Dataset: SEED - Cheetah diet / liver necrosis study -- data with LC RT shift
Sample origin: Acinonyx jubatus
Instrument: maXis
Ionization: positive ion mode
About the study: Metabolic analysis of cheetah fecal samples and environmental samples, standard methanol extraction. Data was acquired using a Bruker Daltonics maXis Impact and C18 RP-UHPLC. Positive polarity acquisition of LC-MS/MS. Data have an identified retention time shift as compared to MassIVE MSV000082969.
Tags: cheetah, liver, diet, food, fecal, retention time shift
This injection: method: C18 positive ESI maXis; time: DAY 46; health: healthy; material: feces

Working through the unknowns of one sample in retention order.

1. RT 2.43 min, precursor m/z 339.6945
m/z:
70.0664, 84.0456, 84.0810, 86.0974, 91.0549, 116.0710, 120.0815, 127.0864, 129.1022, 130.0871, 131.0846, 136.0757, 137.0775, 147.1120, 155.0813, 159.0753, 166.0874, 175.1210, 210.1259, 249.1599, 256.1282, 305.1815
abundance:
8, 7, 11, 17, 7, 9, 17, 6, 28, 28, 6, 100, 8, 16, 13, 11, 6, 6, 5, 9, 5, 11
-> Low-mass fragments fit 136.0757 C8H10NO+, 129.1022 C6H13N2O+, 127.0864 C6H11N2O+, 116.0710 C5H10NO2+, 84.0810 C5H10N+.

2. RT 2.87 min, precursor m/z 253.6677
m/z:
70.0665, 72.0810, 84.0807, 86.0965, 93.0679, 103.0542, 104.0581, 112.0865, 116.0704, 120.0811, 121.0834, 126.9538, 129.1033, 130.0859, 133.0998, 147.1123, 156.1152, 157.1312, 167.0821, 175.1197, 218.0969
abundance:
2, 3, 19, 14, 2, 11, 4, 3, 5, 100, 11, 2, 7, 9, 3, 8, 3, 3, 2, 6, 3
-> Not annotated.

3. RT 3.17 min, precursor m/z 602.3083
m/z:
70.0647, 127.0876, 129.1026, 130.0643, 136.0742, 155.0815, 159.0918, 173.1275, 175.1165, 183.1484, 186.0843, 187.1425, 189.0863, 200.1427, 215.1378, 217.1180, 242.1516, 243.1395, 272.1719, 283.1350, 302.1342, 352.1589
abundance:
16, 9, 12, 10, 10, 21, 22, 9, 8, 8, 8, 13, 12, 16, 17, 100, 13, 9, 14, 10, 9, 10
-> Low-mass fragments fit 159.0918 C10H11N2+, 155.0815 C7H11N2O2+, 129.1026 C6H13N2O+, 70.0647 C4H8N+.
